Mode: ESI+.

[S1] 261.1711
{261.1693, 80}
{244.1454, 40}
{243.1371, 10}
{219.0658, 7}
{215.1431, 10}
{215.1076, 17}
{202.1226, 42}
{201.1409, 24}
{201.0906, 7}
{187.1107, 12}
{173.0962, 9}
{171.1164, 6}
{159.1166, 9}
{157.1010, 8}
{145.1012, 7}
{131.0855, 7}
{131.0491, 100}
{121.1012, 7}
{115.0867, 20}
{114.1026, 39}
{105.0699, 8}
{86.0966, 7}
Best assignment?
Mass differences fit NH3 to 244.1454. Small ions: 115.0867 C5H11N2O+, 114.1026 C5H12N3+, 86.0966 C5H12N+. No formula scored well. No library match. RT = 181 s

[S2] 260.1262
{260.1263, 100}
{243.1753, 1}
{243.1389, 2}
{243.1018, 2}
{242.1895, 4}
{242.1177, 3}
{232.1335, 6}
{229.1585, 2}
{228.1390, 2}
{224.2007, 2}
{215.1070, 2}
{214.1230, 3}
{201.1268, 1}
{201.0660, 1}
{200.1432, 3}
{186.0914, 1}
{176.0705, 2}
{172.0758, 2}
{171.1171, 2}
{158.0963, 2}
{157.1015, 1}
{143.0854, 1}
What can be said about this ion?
Small ions: 158.0963 C11H12N+, 143.0854 C11H11+. No formula scored well. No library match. RT = 194 s

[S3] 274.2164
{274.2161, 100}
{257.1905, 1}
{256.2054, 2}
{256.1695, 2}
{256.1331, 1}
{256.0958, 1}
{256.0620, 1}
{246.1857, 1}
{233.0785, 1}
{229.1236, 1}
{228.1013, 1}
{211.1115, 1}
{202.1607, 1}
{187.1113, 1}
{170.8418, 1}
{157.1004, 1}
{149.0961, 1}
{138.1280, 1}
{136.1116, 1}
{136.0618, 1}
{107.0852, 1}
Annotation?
Best ion formula, uncertain: C18H28NO+. RT = 188 s

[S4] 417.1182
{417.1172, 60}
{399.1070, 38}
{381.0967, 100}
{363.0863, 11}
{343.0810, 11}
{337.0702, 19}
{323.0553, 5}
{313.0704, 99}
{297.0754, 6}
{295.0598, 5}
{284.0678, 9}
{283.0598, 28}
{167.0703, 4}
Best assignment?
Tentatively CC1OC(c2c(O)cc(O)c3c(=O)cc(-c4ccc(O)cc4)oc23)C(O)C(O)C1O or a related isomer (C21H20O9, [M+H]+). Confidence 0.51. RT = 210 s.
Assigned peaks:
- 167.0703 C9H11O3+
- 283.0598 C16H11O5+
- 295.0598 C17H11O5+
- 297.0754 C17H13O5+
- 313.0704 C17H13O6+
- 323.0553 C18H11O6+ (C3H10O3 lost)
- 337.0702 C19H13O6+ (C2H8O3 lost)
- 343.0810 C18H15O7+ (C3H6O2 lost)
- 363.0863 C21H15O6+ (3 H2O lost)
- 381.0967 C21H17O7+ (2 H2O lost)
- 399.1070 C21H19O8+ (H2O lost)
- 417.1172 precursor
Possible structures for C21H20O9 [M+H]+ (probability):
- CC1OC(c2c(O)cc(O)c3c(=O)cc(-c4ccc(O)cc4)oc23)C(O)C(O)C1O: 28%
- none of these: 72%

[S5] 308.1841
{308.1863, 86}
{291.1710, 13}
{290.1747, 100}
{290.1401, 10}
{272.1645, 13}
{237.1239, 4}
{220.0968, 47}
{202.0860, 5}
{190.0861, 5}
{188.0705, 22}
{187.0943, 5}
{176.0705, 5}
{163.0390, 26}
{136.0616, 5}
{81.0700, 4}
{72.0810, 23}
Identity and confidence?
Mass differences fit H2O to 290.1747. Small ions: 136.0616 C5H6N5+, 72.0810 C4H10N+. No formula scored well. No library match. RT = 173 s

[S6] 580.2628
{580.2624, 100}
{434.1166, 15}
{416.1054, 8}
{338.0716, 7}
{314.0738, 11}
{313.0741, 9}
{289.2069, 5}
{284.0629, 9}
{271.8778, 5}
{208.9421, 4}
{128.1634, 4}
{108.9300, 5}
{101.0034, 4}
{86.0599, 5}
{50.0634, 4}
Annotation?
C29H39N3NaO8+; most likely C29H39N3O8 as [M+Na]+. No structure assigned. This ion alone may not settle the call. Confidence 0.86. RT = 176 s.
Assigned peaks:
- 86.0599 C4H8NO+
- 314.0738 C13H13N3NaO5+
- 338.0716 C12H15N2NaO8+•
- 416.1054 C17H19N3NaO8+
- 580.2624 precursor

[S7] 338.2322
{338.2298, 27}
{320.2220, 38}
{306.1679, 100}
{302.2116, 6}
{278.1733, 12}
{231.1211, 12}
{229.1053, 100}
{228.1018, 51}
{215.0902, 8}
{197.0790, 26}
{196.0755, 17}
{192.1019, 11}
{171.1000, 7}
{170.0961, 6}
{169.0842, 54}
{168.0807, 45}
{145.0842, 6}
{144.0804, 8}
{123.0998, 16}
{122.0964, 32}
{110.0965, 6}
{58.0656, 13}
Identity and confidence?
Ion formula C19H32NO4+; adduct and structure open. A better scan would help confirm this. RT = 218 s

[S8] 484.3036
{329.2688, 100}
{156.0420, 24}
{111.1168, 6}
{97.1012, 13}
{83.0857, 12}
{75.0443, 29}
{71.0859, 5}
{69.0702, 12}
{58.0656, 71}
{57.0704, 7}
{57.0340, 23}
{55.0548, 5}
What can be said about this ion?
A weak lead: CAR 20:5;O, C27H43NO5, [M+Na]+. This ion alone may not settle the call. Confidence 0.68. RT = 340 s.
Assigned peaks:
- 55.0548 C4H7+
- 57.0340 C3H5O+
- 57.0704 C4H9+
- 58.0656 C3H8N+
- 69.0702 C5H9+
- 71.0859 C5H11+
- 75.0443 C3H7O2+
- 83.0857 C6H11+
- 97.1012 C7H13+
- 111.1168 C8H15+
- 156.0420 C8H7NNaO+
- 329.2688 C19H37O4+

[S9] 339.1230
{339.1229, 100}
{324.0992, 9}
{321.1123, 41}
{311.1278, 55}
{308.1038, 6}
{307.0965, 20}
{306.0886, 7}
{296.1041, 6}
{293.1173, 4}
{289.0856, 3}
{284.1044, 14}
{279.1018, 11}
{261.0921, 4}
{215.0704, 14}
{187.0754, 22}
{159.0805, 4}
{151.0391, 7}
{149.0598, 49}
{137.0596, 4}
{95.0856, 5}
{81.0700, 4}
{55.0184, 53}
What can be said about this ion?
Tentatively COc1cc(-c2oc3c(OC)cc(C=CC=O)cc3c2C)ccc1O or a related isomer (C20H18O5, [M+H]+). Confidence 0.50. RT = 331 s.
Assigned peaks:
- 55.0184 C3H3O+
- 81.0700 C6H9+
- 95.0856 C7H11+
- 137.0596 C8H9O2+
- 149.0598 C9H9O2+
- 151.0391 C8H7O3+
- 159.0805 C11H11O+
- 187.0754 C12H11O2+
- 215.0704 C13H11O3+
- 279.1018 C18H15O3+ (C2H4O2 lost)
- 284.1044 C17H16O4+•
- 289.0856 C19H13O3+ (CH6O2 lost)
- 293.1173 C19H17O3+ (CH2O2 lost)
- 296.1041 C18H16O4+•
- 306.0886 C19H14O4+•
- 307.0965 C19H15O4+ (CH4O lost)
- 308.1038 C19H16O4+•
- 311.1278 C19H19O4+ (CO lost)
- 321.1123 C20H17O4+ (H2O lost)
- 324.0992 C19H16O5+•
- 339.1229 precursor
Possible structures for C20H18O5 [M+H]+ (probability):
- COc1cc(-c2oc3c(OC)cc(C=CC=O)cc3c2C)ccc1O: 40%
- none of these: 60%

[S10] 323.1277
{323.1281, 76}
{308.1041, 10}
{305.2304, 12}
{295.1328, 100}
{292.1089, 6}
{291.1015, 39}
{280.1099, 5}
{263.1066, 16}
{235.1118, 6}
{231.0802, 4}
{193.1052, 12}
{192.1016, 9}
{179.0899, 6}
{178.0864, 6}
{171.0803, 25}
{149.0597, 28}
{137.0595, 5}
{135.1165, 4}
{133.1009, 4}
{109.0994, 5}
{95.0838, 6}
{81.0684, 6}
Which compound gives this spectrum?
C20H19O4+; most likely C20H18O4 as [M+H]+. No structure assigned. Confidence 0.74. RT = 300 s.
Assigned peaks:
- 137.0595 C8H9O2+
- 149.0597 C9H9O2+
- 171.0803 C12H11O+
- 231.0802 C17H11O+ (C3H8O3 lost)
- 235.1118 C17H15O+ (C3H4O3 lost)
- 263.1066 C18H15O2+ (C2H4O2 lost)
- 291.1015 C19H15O3+ (CH4O lost)
- 295.1328 C19H19O3+ (CO lost)
- 323.1281 precursor

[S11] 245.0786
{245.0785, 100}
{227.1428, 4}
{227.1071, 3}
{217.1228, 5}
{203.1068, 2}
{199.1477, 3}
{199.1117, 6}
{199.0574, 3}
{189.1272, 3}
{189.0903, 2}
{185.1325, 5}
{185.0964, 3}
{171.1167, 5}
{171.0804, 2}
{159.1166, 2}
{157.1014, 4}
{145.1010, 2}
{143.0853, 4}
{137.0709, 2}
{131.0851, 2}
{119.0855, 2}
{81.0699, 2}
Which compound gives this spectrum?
Small ions: 143.0853 C11H11+, 137.0709 C7H9N2O+, 131.0851 C10H11+, 119.0855 C9H11+, 81.0699 C6H9+. No formula scored well. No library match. RT = 219 s

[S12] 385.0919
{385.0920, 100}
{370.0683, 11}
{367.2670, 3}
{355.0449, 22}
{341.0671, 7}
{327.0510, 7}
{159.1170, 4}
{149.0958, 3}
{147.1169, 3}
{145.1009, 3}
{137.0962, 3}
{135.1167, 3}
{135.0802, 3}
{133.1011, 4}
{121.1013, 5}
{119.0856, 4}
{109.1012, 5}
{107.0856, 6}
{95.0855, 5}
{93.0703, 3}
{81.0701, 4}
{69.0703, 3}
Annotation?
Best ion formula, uncertain: C20H17O8+. RT = 319 s

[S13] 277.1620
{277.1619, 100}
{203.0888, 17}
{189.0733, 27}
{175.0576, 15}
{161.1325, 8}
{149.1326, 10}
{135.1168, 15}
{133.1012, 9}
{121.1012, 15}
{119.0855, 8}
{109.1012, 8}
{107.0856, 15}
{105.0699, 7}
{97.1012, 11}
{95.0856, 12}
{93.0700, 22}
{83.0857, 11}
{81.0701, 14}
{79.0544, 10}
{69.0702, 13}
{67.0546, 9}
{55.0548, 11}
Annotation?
Best ion formula, uncertain: C17H25OS+. Confidence 0.78. RT = 346 s.
Assigned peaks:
- 55.0548 C4H7+
- 67.0546 C5H7+
- 69.0702 C5H9+
- 79.0544 C6H7+
- 81.0701 C6H9+
- 83.0857 C6H11+
- 93.0700 C7H9+
- 95.0856 C7H11+
- 97.1012 C7H13+
- 105.0699 C8H9+
- 107.0856 C8H11+
- 109.1012 C8H13+
- 119.0855 C9H11+
- 149.1326 C11H17+
- 161.1325 C12H17+
- 175.0576 C11H11S+
- 189.0733 C12H13S+ (C5H12O lost)
- 203.0888 C13H15S+ (C4H10O lost)
- 277.1619 precursor

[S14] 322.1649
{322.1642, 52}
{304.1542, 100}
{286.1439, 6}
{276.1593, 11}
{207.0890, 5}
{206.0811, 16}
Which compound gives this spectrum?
C17H24NO5+; most likely C17H23NO5 as [M+H]+. No structure assigned. A better scan would help confirm this. Confidence 0.88. RT = 190 s.
Assigned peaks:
- 206.0811 C11H12NO3+
- 276.1593 C16H22NO3+ (CH2O2 lost)
- 286.1439 C17H20NO3+ (2 H2O lost)
- 304.1542 C17H22NO4+ (H2O lost)
- 322.1642 precursor

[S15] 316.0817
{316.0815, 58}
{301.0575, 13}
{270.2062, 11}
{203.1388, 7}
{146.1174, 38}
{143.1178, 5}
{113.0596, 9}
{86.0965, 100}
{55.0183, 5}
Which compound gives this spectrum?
Best ion formula, uncertain: C16H14NO6+. This ion alone may not settle the call. RT = 187 s

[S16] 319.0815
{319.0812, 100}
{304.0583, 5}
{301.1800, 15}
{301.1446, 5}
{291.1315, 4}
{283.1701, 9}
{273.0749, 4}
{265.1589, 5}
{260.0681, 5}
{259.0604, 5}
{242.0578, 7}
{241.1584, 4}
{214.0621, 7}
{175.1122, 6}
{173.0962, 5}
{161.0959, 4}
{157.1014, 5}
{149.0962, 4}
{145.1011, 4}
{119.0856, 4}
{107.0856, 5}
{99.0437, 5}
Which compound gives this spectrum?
C16H15O7+; most likely C16H14O7 as [M+H]+. No structure assigned. A better scan would help confirm this. Confidence 0.87. RT = 211 s.
Assigned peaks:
- 99.0437 C5H7O2+
- 107.0856 C8H11+
- 119.0856 C9H11+
- 157.1014 C12H13+
- 173.0962 C12H13O+
- 214.0621 C13H10O3+•
- 242.0578 C14H10O4+•
- 259.0604 C14H11O5+ (C2H4O2 lost)
- 260.0681 C14H12O5+•
- 273.0749 C15H13O5+ (CH2O2 lost)
- 304.0583 C15H12O7+•
- 319.0812 precursor

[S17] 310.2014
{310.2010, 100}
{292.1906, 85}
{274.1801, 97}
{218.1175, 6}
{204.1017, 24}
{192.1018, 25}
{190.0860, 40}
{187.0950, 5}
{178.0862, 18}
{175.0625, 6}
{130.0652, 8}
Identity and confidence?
C17H28NO4+; most likely C17H27NO4 as [M+H]+. No structure assigned. Confidence 0.82. RT = 172 s.
Assigned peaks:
- 130.0652 C9H8N+
- 178.0862 C10H12NO2+
- 192.1018 C11H14NO2+
- 274.1801 C17H24NO2+ (2 H2O lost)
- 292.1906 C17H26NO3+ (H2O lost)
- 310.2010 precursor

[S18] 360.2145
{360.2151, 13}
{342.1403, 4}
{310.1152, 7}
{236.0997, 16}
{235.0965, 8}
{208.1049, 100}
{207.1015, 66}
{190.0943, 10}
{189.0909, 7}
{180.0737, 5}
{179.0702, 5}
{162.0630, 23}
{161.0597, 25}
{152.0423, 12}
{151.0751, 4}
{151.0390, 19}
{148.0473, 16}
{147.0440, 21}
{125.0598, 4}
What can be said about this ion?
Ion formula C19H31NNaO4+; adduct and structure open. This ion alone may not settle the call. RT = 214 s

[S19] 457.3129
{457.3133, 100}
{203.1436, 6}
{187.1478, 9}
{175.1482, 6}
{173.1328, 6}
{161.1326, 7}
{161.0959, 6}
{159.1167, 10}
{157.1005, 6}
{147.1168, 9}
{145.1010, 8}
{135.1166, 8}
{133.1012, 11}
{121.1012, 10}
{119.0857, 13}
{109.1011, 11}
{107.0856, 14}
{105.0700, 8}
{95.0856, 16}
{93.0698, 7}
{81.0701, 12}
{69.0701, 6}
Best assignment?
Small ions: 173.1328 C13H17+, 161.1326 C12H17+, 119.0857 C9H11+, 109.1011 C8H13+, 107.0856 C8H11+, 105.0700 C8H9+, 95.0856 C7H11+, 93.0698 C7H9+, 81.0701 C6H9+, 69.0701 C5H9+. No formula scored well. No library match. RT = 293 s

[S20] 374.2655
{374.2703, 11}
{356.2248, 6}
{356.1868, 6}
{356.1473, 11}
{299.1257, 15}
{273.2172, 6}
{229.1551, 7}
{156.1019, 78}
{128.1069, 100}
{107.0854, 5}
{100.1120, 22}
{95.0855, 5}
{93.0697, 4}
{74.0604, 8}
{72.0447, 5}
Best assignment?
Small ions: 156.1019 C8H14NO2+, 128.1069 C7H14NO+, 100.1120 C6H14N+, 74.0604 C3H8NO+, 72.0447 C3H6NO+. Formula candidates: C18H36N3O5+ (72% of fragment height). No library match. RT = 227 s

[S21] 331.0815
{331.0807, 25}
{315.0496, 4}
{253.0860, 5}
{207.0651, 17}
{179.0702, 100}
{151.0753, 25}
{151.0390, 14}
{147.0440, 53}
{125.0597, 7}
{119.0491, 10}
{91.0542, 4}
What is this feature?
Best ion formula, uncertain: C17H15O7+. Confidence 0.65. RT = 258 s.
Assigned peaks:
- 91.0542 C7H7+
- 119.0491 C8H7O+
- 125.0597 C7H9O2+
- 147.0440 C9H7O2+
- 151.0390 C8H7O3+
- 151.0753 C9H11O2+
- 179.0702 C10H11O3+
- 207.0651 C11H11O4+
- 253.0860 C16H13O3+ (CH2O4 lost)
- 315.0496 C16H11O7+ (CH4 lost)
- 331.0807 precursor

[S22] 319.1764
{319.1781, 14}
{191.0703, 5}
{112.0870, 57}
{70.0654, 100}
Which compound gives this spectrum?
Formula candidates: C16H23N4O3+ (95% of fragment height). Top candidate: [M+H]+ of C16H22N4O3. Assuming C16H23N4O3+: fragment formulas: 191.0703 C11H11O3+, 112.0870 C5H10N3+, 70.0654 C4H8N+. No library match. RT = 170 s

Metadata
Source given for the study: environmental samples
Mass spectrometer: Q Exactive
This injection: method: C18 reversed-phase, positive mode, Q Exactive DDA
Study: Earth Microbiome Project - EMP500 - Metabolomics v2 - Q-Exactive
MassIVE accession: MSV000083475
